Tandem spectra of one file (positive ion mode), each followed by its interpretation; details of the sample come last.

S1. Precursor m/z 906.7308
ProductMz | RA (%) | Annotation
184.052 | 100 | 
429.059 | 30 | 
888.896 | 18 | 
847.660 | 16 | C51H92O7P+ (loss of C3H9N)
355.076 | 16 | 
889.877 | 14 | 
871.866 | 12 | 
846.810 | 11 | 
592.609 | 10 | 
887.829 | 9 | 
185.083 | 8 | 
870.866 | 6 | 
615.640 | 5 | 
723.848 | 5 | 
283.232 | 4 | 
507.388 | 4 | 
855.883 | 4 | 
533.564 | 4 | 
633.618 | 4 | 
577.716 | 3 | 
853.962 | 3 | 
848.735 | 3 | 
341.084 | 3 | 
830.693 | 3 | 
821.607 | 3 | 
635.537 | 3 | 
843.767 | 2 | 
845.691 | 2 | 
734.654 | 2 | 
503.242 | 2 | 
651.464 | 2 | 
646.854 | 2 | 
What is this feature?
Likely the lipid PC O-46:5 (C54H100NO7P, [M+H]+). This scan alone may not settle the call. (p = 0.77). Eluted at 1480 s.

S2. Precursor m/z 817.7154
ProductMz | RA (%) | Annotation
184.037 | 100 | C4H11NO5P+
799.733 | 16 | 
185.016 | 5 | 
What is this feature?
Tentatively the lipid SM 42:0;O2 (C47H97N2O6P, [M+H]+). This ion alone may not settle the call. (p = 0.67). Eluted at 1484 s.

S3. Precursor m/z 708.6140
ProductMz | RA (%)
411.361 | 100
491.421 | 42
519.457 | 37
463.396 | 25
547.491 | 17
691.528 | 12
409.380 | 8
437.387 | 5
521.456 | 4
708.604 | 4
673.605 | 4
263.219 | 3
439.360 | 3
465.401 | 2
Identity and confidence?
Tentative composition C43H82NO6+. This scan alone may not settle the call. Eluted at 1485 s.

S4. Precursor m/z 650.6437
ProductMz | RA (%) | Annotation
632.635 | 100 | C42H82NO2+ (loss of H2O)
284.296 | 28 | C18H38NO+
633.639 | 23 | 
266.285 | 11 | C18H36N+
302.306 | 10 | C18H40NO2+
650.646 | 6 | C42H84NO3+ precursor
614.625 | 6 | C42H80NO+ (loss of 2 H2O)
366.374 | 4 | 
285.299 | 3 | 
Which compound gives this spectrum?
Tentatively the lipid Cer 42:1;O2 (C42H83NO3, [M+H]+). (p = 0.66). Eluted at 1488 s.

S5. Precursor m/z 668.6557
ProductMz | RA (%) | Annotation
650.646 | 100 | C42H84NO3+ (loss of H2O)
300.290 | 57 | C18H38NO2+
282.280 | 54 | C18H36NO+
264.269 | 35 | C18H34N+
318.301 | 23 | C18H40NO3+
311.295 | 23 | C20H39O2+
283.264 | 22 | C18H35O2+
632.636 | 20 | C42H82NO2+ (loss of 2 H2O)
368.389 | 17 | C24H50NO+
265.253 | 13 | C18H33O+
252.269 | 4 | C17H34N+
95.085 | 3 | 
109.101 | 2 | 
Identity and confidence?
Likely the lipid Cer 42:0;O3 (C42H85NO4, [M+H]+). (p = 0.71). Eluted at 1494 s.

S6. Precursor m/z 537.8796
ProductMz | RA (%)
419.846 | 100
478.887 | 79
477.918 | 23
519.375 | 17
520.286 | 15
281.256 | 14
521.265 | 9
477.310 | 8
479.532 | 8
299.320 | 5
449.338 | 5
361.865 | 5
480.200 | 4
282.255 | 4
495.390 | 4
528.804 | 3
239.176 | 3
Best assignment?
Likely inorganic or metal-containing ion. This scan alone may not settle the call. (p = 0.78). Eluted at 1497 s.

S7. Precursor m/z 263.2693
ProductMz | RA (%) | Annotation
132.138 | 100 | C7H18NO+ (loss of C7H17NO)
104.992 | 2 | 
146.154 | 2 | 
What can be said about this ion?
Tentative composition C14H35N2O2+. (p = 0.74). Eluted at 1498 s.

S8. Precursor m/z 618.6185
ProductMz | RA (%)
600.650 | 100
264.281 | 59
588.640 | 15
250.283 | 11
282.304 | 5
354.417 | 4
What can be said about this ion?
Composition C41H80NO2+; not identified further. This scan alone may not settle the call. Much of the strong signal is not assigned to this ion. Eluted at 1500 s.

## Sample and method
Mass spectrometer: LTQ Velos ETD
Run type: pooled QC
Method: LC-MS/MS lipidomics positive mode
Study: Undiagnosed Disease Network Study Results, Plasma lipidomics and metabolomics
